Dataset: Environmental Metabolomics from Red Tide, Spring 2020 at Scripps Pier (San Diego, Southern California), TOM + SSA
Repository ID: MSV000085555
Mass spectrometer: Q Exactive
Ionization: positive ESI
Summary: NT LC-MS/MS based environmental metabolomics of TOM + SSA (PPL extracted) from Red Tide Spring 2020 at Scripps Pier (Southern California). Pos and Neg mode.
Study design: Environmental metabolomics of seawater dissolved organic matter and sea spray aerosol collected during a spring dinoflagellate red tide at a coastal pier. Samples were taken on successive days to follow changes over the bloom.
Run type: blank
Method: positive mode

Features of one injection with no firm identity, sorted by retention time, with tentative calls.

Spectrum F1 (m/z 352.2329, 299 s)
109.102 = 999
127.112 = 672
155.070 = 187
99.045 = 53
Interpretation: Best ion formula, uncertain: C16H34NO7+.
Peaks:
155.070 C8H11O3+ loss of C8H23NO4
127.112 C8H15O+
109.102 C8H13+
99.045 C5H7O2+

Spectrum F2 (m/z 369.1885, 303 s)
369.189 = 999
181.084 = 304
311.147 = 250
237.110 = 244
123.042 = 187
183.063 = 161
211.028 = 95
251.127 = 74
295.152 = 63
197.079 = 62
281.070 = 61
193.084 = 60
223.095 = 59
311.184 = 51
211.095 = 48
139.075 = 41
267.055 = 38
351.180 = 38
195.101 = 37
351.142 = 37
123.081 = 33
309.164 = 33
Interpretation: Best ion formula, uncertain: C17H30NaO7+.
Peaks:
369.189 precursor
311.184 C15H28NaO5+ loss of C2H2O2
311.147 C14H24NaO6+ loss of C3H6O
295.152 C14H24NaO5+ loss of C3H6O2
251.127 C12H20NaO4+ loss of C5H10O3
237.110 C11H18NaO4+ loss of C6H12O3
223.095 C10H16NaO4+ loss of C7H14O3
211.095 C9H16NaO4+ loss of C8H14O3
197.079 C8H14NaO4+ loss of C9H16O3
195.101 C9H16NaO3+ loss of C8H14O4
193.084 C9H14NaO3+ loss of C8H16O4
183.063 C7H12NaO4+ loss of C10H18O3
181.084 C8H14NaO3+ loss of C9H16O4
139.075 C8H11O2+
123.081 C8H11O+
123.042 C5H8NaO2+

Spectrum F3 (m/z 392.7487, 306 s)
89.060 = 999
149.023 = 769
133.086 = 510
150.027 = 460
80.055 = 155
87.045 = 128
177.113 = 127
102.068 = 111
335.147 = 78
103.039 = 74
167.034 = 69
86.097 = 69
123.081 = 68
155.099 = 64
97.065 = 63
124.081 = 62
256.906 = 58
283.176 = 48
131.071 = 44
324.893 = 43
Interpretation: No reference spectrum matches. No formula scored well. By mass alone: 133.086 C6H13O3+, 123.081 C8H11O+, 103.039 C4H7O3+, 97.065 C6H9O+, 89.060 C4H9O2+, 87.045 C4H7O2+, 86.097 C5H12N+.

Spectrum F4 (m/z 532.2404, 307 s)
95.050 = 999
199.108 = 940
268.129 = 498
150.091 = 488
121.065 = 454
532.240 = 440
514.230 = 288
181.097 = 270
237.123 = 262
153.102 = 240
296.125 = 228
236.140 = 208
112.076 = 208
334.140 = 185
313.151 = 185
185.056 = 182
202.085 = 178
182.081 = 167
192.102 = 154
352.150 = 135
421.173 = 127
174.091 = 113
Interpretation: C25H34N5O8+; most likely C25H33N5O8 as [M+H]+. No structure assigned.
Peaks:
532.240 precursor
514.230 C25H32N5O7+ loss of H2O
421.173 C19H25N4O7+ loss of C6H9NO
334.140 C16H20N3O5+ loss of C9H14N2O3
313.151 C13H21N4O5+
296.125 C13H18N3O5+
268.129 C12H18N3O4+
237.123 C10H15N5O2+•
236.140 C12H18N3O2+
202.085 C10H10N4O+•
199.108 C9H15N2O3+
192.102 C11H14NO2+
185.056 C7H9N2O4+
182.081 C9H12NO3+
181.097 C9H13N2O2+
174.091 C11H12NO+
153.102 C8H13N2O+
150.091 C9H12NO+
121.065 C8H9O+
112.076 C6H10NO+
95.050 C6H7O+

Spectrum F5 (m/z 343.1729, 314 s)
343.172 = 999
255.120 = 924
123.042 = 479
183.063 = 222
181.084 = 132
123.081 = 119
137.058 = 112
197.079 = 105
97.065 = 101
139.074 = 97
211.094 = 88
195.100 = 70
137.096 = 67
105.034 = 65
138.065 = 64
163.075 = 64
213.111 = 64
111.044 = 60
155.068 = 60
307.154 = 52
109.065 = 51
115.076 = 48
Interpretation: Best ion formula, uncertain: C15H28NaO7+.
Peaks:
343.172 precursor
255.120 C11H20NaO5+ loss of C4H8O2
213.111 C9H18NaO4+ loss of C6H10O3
197.079 C8H14NaO4+ loss of C7H14O3
195.100 C9H16NaO3+ loss of C6H12O4
183.063 C7H12NaO4+ loss of C8H16O3
181.084 C8H14NaO3+ loss of C7H14O4
163.075 C10H11O2+ loss of C5H17NaO5
155.068 C6H12NaO3+ loss of C9H16O4
139.074 C6H12NaO2+
137.096 C9H13O+
137.058 C6H10NaO2+
123.081 C8H11O+
123.042 C5H8NaO2+
115.076 C6H11O2+
111.044 C6H7O2+
109.065 C7H9O+
105.034 C7H5O+
97.065 C6H9O+

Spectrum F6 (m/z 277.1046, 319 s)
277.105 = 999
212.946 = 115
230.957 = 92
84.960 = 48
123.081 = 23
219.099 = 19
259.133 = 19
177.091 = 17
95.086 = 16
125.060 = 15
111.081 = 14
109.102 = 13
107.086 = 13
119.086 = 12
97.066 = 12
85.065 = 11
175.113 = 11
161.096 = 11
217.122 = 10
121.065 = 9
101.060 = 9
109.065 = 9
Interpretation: The ion is C13H18NaO5+. This ion alone may not settle the call.

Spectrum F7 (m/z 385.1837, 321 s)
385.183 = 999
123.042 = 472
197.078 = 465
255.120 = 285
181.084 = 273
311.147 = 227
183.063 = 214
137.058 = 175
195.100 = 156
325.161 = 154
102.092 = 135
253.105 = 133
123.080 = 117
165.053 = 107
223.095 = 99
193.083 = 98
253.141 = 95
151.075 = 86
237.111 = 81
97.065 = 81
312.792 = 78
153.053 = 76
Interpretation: C17H30NaO8+; most likely C17H30O8 as [M+Na]+. No structure assigned.
Peaks:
385.183 precursor
311.147 C14H24NaO6+ loss of C3H6O2
253.141 C12H22NaO4+ loss of C5H8O4
253.105 C11H18NaO5+ loss of C6H12O3
237.111 C11H18NaO4+ loss of C6H12O4
223.095 C10H16NaO4+ loss of C7H14O4
197.078 C8H14NaO4+ loss of C9H16O4
195.100 C9H16NaO3+ loss of C8H14O5
193.083 C9H14NaO3+ loss of C8H16O5
183.063 C7H12NaO4+
181.084 C8H14NaO3+
165.053 C7H10NaO3+
153.053 C6H10NaO3+
151.075 C9H11O2+
137.058 C6H10NaO2+
123.080 C8H11O+
123.042 C5H8NaO2+
97.065 C6H9O+

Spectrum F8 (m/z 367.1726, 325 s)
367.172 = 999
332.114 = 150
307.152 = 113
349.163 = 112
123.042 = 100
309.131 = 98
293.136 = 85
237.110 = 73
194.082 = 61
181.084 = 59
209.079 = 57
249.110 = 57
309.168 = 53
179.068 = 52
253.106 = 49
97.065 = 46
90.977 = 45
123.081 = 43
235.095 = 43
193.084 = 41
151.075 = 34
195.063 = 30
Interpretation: C17H28NaO7+; most likely C17H28O7 as [M+Na]+. No structure assigned.
Peaks:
367.172 precursor
349.163 C17H26NaO6+ loss of H2O
309.168 C15H26NaO5+ loss of C2H2O2
309.131 C14H22NaO6+ loss of C3H6O
307.152 C15H24NaO5+ loss of C2H4O2
293.136 C14H22NaO5+ loss of C3H6O2
253.106 C11H18NaO5+ loss of C6H10O2
249.110 C12H18NaO4+ loss of C5H10O3
237.110 C11H18NaO4+ loss of C6H10O3
235.095 C11H16NaO4+ loss of C6H12O3
209.079 C9H14NaO4+ loss of C8H14O3
195.063 C8H12NaO4+ loss of C9H16O3
193.084 C9H14NaO3+ loss of C8H14O4
181.084 C8H14NaO3+ loss of C9H14O4
179.068 C8H12NaO3+ loss of C9H16O4
151.075 C9H11O2+
123.081 C8H11O+
123.042 C5H8NaO2+
97.065 C6H9O+

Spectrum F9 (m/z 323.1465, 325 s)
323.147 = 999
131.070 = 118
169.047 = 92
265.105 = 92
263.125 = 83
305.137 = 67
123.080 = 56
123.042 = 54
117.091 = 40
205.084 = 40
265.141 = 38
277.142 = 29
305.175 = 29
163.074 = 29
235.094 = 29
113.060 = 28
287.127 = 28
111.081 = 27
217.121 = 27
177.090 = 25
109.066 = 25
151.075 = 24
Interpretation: C15H24NaO6+; most likely C15H24O6 as [M+Na]+. No structure assigned.
Peaks:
323.147 precursor
305.137 C15H22NaO5+ loss of H2O
277.142 C14H22NaO4+ loss of CH2O2
265.141 C13H22NaO4+ loss of C2H2O2
265.105 C12H18NaO5+ loss of C3H6O
235.094 C11H16NaO4+ loss of C4H8O2
217.121 C12H18NaO2+ loss of C3H6O4
205.084 C10H14NaO3+ loss of C5H10O3
177.090 C9H14NaO2+ loss of C6H10O4
169.047 C6H10NaO4+ loss of C9H14O2
163.074 C8H12NaO2+ loss of C7H12O4
151.075 C9H11O2+ loss of C6H13NaO4
131.070 C6H11O3+ loss of C9H13NaO3
123.080 C8H11O+
123.042 C5H8NaO2+
117.091 C6H13O2+
113.060 C6H9O2+
111.081 C7H11O+
109.066 C7H9O+

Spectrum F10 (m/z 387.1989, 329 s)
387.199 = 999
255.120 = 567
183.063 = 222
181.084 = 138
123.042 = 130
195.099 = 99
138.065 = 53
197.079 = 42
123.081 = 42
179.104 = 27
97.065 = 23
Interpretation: C17H32NaO8+; most likely C17H32O8 as [M+Na]+. No structure assigned.
Peaks:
387.199 precursor
255.120 C11H20NaO5+ loss of C6H12O3
197.079 C8H14NaO4+ loss of C9H18O4
195.099 C9H16NaO3+ loss of C8H16O5
183.063 C7H12NaO4+
181.084 C8H14NaO3+
123.081 C8H11O+
123.042 C5H8NaO2+
97.065 C6H9O+

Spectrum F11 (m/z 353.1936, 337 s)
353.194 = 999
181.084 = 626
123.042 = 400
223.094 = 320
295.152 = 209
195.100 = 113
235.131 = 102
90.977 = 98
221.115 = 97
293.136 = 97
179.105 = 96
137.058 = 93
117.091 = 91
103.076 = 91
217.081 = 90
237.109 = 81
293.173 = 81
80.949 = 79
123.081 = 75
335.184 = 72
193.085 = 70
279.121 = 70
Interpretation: C17H30NaO6+; most likely C17H30O6 as [M+Na]+. No structure assigned.
Peaks:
353.194 precursor
335.184 C17H28NaO5+ loss of H2O
295.152 C14H24NaO5+ loss of C3H6O
293.173 C15H26NaO4+ loss of C2H4O2
293.136 C14H22NaO5+ loss of C3H8O
279.121 C13H20NaO5+ loss of C4H10O
235.131 C12H20NaO3+ loss of C5H10O3
223.094 C10H16NaO4+ loss of C7H14O2
221.115 C11H18NaO3+ loss of C6H12O3
195.100 C9H16NaO3+ loss of C8H14O3
193.085 C9H14NaO3+ loss of C8H16O3
181.084 C8H14NaO3+ loss of C9H16O3
179.105 C9H16NaO2+ loss of C8H14O4
137.058 C6H10NaO2+
123.081 C8H11O+
123.042 C5H8NaO2+
117.091 C6H13O2+
103.076 C5H11O2+

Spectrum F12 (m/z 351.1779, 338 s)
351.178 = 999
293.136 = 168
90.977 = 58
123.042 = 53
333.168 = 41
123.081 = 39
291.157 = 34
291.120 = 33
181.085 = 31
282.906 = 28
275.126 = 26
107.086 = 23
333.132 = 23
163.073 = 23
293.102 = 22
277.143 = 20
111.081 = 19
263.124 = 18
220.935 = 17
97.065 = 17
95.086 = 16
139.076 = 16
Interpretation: C17H28NaO6+; most likely C17H28O6 as [M+Na]+. No structure assigned.

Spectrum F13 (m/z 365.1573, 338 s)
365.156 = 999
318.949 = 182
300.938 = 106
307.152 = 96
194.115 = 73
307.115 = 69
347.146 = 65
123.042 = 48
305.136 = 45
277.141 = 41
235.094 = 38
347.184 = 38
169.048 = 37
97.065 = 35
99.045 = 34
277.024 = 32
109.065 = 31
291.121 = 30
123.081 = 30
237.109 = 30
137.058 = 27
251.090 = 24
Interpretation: Best ion formula, uncertain: C17H26NaO7+.
Peaks:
365.156 precursor
307.152 C15H24NaO5+ loss of C2H2O2
307.115 C14H20NaO6+ loss of C3H6O
305.136 C15H22NaO5+ loss of C2H4O2
291.121 C14H20NaO5+ loss of C3H6O2
277.141 C14H22NaO4+ loss of C3H4O3
251.090 C11H16NaO5+ loss of C6H10O2
235.094 C11H16NaO4+ loss of C6H10O3
169.048 C6H10NaO4+ loss of C11H16O3
137.058 C6H10NaO2+
123.081 C8H11O+
123.042 C5H8NaO2+
109.065 C7H9O+
99.045 C5H7O2+
97.065 C6H9O+

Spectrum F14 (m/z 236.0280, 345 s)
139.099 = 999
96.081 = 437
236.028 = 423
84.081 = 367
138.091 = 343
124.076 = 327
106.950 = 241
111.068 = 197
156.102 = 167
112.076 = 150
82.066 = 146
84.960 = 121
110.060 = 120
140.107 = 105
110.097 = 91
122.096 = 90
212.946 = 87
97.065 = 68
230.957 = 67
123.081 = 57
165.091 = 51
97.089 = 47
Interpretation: C8H15BrNO2+; most likely C8H14BrNO2 as [M+H]+. No structure assigned.
Peaks:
236.028 precursor
156.102 C8H14NO2+ loss of HBr
140.107 C8H14NO+ loss of HBrO
138.091 C8H12NO+ loss of H3BrO
124.076 C7H10NO+ loss of CH5BrO
123.081 C8H11O+ loss of H4BrNO
122.096 C8H12N+ loss of H3BrO2
112.076 C6H10NO+ loss of C2H5BrO
110.097 C7H12N+ loss of CH3BrO2
110.060 C6H8NO+ loss of C2H7BrO
106.950 C2H4Br+ loss of C6H11NO2
97.065 C6H9O+ loss of C2H6BrNO
96.081 C6H10N+ loss of C2H5BrO2
84.081 C5H10N+ loss of C3H5BrO2
82.066 C5H8N+ loss of C3H7BrO2

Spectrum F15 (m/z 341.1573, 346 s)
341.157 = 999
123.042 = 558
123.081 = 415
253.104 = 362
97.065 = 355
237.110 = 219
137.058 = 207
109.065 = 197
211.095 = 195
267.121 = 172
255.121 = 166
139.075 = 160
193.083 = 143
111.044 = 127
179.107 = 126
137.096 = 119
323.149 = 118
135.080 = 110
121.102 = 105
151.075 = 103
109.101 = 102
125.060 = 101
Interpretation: Best ion formula, uncertain: C15H26NaO7+. This ion alone may not settle the call.
Peaks:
341.157 precursor
323.149 C15H24NaO6+ loss of H2O
267.121 C12H20NaO5+ loss of C3H6O2
255.121 C11H20NaO5+ loss of C4H6O2
237.110 C11H18NaO4+ loss of C4H8O3
211.095 C9H16NaO4+ loss of C6H10O3
193.083 C9H14NaO3+ loss of C6H12O4
179.107 C11H15O2+ loss of C4H11NaO5
151.075 C9H11O2+ loss of C6H15NaO5
139.075 C8H11O2+
137.096 C9H13O+
137.058 C6H10NaO2+
135.080 C9H11O+
125.060 C7H9O2+
123.081 C8H11O+
123.042 C5H8NaO2+
121.102 C9H13+
111.044 C6H7O2+
109.101 C8H13+
109.065 C7H9O+
97.065 C6H9O+

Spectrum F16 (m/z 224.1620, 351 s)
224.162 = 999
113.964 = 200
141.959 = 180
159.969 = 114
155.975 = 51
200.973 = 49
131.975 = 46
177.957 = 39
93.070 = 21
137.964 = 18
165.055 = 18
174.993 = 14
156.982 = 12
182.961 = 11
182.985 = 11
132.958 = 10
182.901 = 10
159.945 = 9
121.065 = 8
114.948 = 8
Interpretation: The ion is C11H23NNaO2+. This ion alone may not settle the call.

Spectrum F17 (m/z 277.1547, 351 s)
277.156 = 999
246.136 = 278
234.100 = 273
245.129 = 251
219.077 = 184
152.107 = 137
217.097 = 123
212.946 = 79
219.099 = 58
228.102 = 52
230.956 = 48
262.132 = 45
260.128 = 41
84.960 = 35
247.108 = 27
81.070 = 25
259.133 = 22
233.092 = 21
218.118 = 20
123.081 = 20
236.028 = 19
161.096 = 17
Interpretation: Best ion formula, uncertain: C15H21N2O3+.
Peaks:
277.156 precursor
262.132 C14H18N2O3+•
260.128 C15H18NO3+ loss of NH3
247.108 C13H15N2O3+ loss of C2H6
246.136 C14H18N2O2+•
245.129 C14H17N2O2+ loss of CH4O
234.100 C12H14N2O3+•
228.102 C14H14NO2+ loss of CH7NO
219.077 C11H11N2O3+ loss of C4H10
218.118 C13H16NO2+ loss of C2H5NO
217.097 C12H13N2O2+ loss of C3H8O
161.096 C11H13O+ loss of C4H8N2O2
152.107 C9H14NO+ loss of C6H7NO2
123.081 C8H11O+ loss of C7H10N2O2
81.070 C6H9+ loss of C9H12N2O3

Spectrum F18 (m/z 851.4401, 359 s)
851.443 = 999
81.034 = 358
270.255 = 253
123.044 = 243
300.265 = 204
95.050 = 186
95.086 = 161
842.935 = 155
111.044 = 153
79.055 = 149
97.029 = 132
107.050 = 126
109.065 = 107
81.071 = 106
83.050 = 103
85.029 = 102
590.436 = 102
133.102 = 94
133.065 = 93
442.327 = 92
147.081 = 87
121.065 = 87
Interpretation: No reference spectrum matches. No formula scored well. By mass alone: 133.102 C10H13+, 123.044 C7H7O2+, 121.065 C8H9O+, 111.044 C6H7O2+, 109.065 C7H9O+, 107.050 C7H7O+, 97.029 C5H5O2+, 95.086 C7H11+, 95.050 C6H7O+, 85.029 C4H5O2+, 83.050 C5H7O+, 81.071 C6H9+, 81.034 C5H5O+, 79.055 C6H7+.

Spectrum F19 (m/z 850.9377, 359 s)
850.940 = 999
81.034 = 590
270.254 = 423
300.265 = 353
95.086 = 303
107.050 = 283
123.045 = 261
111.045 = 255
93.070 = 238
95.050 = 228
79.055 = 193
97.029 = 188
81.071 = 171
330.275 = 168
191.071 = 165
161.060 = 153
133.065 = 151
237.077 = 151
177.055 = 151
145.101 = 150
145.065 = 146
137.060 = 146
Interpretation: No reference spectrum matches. No formula scored well. By mass alone: 145.101 C11H13+, 123.045 C7H7O2+, 111.045 C6H7O2+, 107.050 C7H7O+, 97.029 C5H5O2+, 95.086 C7H11+, 95.050 C6H7O+, 93.070 C7H9+, 81.071 C6H9+, 81.034 C5H5O+, 79.055 C6H7+.

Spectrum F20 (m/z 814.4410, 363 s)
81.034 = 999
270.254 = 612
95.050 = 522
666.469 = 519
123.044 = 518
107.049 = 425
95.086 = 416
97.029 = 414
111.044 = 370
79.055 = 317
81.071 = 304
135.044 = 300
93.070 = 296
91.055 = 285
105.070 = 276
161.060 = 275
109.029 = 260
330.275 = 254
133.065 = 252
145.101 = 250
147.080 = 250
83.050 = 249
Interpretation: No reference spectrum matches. No formula scored well. By mass alone: 145.101 C11H13+, 123.044 C7H7O2+, 111.044 C6H7O2+, 109.029 C6H5O2+, 107.049 C7H7O+, 105.070 C8H9+, 97.029 C5H5O2+, 95.086 C7H11+, 95.050 C6H7O+, 93.070 C7H9+, 91.055 C7H7+, 83.050 C5H7O+, 81.071 C6H9+, 81.034 C5H5O+, 79.055 C6H7+.

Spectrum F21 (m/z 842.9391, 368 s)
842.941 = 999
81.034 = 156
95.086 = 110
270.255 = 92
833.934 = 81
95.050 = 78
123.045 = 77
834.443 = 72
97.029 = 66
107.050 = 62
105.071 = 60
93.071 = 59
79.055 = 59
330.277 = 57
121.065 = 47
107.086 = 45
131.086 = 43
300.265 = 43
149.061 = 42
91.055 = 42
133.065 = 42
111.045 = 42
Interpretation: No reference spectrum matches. No formula scored well. By mass alone: 131.086 C10H11+, 123.045 C7H7O2+, 121.065 C8H9O+, 111.045 C6H7O2+, 107.086 C8H11+, 107.050 C7H7O+, 105.071 C8H9+, 97.029 C5H5O2+, 95.086 C7H11+, 95.050 C6H7O+, 93.071 C7H9+, 91.055 C7H7+, 81.034 C5H5O+, 79.055 C6H7+.

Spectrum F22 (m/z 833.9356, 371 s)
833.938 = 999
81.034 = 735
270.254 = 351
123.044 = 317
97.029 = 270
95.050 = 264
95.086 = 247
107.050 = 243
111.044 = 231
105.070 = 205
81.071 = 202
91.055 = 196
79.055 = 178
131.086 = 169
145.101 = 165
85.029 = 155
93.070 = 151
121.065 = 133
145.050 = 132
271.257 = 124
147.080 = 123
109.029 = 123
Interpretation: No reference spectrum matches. No formula scored well. By mass alone: 145.101 C11H13+, 131.086 C10H11+, 123.044 C7H7O2+, 121.065 C8H9O+, 111.044 C6H7O2+, 109.029 C6H5O2+, 107.050 C7H7O+, 105.070 C8H9+, 97.029 C5H5O2+, 95.086 C7H11+, 95.050 C6H7O+, 93.070 C7H9+, 91.055 C7H7+, 85.029 C4H5O2+, 81.071 C6H9+, 81.034 C5H5O+, 79.055 C6H7+.
